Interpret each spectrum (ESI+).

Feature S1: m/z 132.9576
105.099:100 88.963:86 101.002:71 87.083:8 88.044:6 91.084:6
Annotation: Reads as inorganic or metal-containing ion. A better scan would help confirm this. Observed at 10.7 min.

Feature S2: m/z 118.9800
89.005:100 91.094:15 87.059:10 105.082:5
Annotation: Reads as inorganic or metal-containing ion. A better scan would help confirm this. Observed at 10.7 min.

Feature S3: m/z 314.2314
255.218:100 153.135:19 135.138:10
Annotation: Ion formula probably C17H32NO4+. A better scan would help confirm this. Observed at 10.7 min.

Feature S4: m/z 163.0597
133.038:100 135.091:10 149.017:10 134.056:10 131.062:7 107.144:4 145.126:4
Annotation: Ion formula probably C6H11O5+. A better scan would help confirm this. Some main peaks are unassigned, so the spectrum may be mixed. Observed at 10.7 min.

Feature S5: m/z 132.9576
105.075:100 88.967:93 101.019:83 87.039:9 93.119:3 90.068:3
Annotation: Reads as inorganic or metal-containing ion. A better scan would help confirm this. Observed at 10.7 min.

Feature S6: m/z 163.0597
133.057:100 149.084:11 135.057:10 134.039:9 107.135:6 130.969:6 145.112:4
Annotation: Ion formula probably C6H11O5+. A better scan would help confirm this. Some main peaks are unassigned, so the spectrum may be mixed. Observed at 10.7 min.

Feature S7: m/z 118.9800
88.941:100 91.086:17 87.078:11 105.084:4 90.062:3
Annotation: Reads as inorganic or metal-containing ion. A better scan would help confirm this. Observed at 10.7 min.

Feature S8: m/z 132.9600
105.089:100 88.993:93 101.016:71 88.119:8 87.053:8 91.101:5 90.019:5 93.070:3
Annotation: Reads as inorganic or metal-containing ion. A better scan would help confirm this. Observed at 10.7 min.

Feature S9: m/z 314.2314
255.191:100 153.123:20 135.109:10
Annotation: Ion formula probably C17H32NO4+. A better scan would help confirm this. Some main peaks are unassigned, so the spectrum may be mixed. Observed at 10.7 min.

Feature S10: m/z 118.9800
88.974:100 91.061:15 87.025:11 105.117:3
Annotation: Reads as inorganic or metal-containing ion. A better scan would help confirm this. Observed at 10.7 min.

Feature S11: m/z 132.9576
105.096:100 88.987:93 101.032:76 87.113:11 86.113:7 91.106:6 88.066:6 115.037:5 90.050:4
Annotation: Reads as inorganic or metal-containing ion. A better scan would help confirm this. Observed at 10.7 min.

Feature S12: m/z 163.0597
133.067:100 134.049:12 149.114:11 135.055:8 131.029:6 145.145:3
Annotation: Ion formula probably C6H11O5+. A better scan would help confirm this. Some main peaks are unassigned, so the spectrum may be mixed. Observed at 10.7 min.

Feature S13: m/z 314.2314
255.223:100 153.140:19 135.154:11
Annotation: Ion formula probably C17H32NO4+. A better scan would help confirm this. Some main peaks are unassigned, so the spectrum may be mixed. Observed at 10.7 min.

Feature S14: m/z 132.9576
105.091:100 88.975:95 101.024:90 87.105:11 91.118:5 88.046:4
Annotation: Reads as inorganic or metal-containing ion. A better scan would help confirm this. Observed at 10.7 min.

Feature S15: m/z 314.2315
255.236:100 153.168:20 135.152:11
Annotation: Ion formula probably C17H32NO4+. A better scan would help confirm this. Some main peaks are unassigned, so the spectrum may be mixed. Observed at 10.8 min.

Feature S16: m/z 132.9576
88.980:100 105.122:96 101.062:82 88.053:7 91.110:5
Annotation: Reads as inorganic or metal-containing ion. A better scan would help confirm this. Observed at 10.8 min.

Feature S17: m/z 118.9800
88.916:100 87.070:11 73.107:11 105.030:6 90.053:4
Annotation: Reads as inorganic or metal-containing ion. A better scan would help confirm this. Observed at 10.8 min.

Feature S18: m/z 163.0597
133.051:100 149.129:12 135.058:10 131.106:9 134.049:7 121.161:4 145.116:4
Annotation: Ion formula probably C6H11O5+. A better scan would help confirm this. Observed at 10.8 min.

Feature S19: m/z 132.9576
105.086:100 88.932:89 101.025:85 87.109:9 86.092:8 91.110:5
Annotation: Reads as inorganic or metal-containing ion. A better scan would help confirm this. Observed at 10.8 min.

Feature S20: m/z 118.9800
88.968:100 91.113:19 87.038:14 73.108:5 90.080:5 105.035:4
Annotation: Reads as inorganic or metal-containing ion. A better scan would help confirm this. Observed at 10.8 min.

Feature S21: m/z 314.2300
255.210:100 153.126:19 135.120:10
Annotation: Ion formula probably C17H32NO4+. A better scan would help confirm this. Some main peaks are unassigned, so the spectrum may be mixed. Observed at 10.8 min.

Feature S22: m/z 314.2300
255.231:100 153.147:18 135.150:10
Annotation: Ion formula probably C17H32NO4+. A better scan would help confirm this. Observed at 10.8 min.

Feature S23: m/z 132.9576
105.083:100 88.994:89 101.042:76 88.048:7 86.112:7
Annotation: Reads as inorganic or metal-containing ion. A better scan would help confirm this. Observed at 10.8 min.

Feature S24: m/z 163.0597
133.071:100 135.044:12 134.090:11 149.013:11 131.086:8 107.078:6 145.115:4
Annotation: Ion formula probably C6H11O5+. A better scan would help confirm this. Some main peaks are unassigned, so the spectrum may be mixed. Observed at 10.8 min.

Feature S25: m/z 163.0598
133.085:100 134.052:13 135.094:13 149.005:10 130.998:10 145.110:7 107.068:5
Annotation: Ion formula probably C6H11O5+. A better scan would help confirm this. Some main peaks are unassigned, so the spectrum may be mixed. Observed at 10.8 min.

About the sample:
Sample origin: Homo sapiens
Acquired on: LTQ Orbitrap Velos (Thermo Scientific)
Preparation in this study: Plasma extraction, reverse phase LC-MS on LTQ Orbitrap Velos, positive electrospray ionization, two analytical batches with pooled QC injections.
Material: maternal plasma
Study: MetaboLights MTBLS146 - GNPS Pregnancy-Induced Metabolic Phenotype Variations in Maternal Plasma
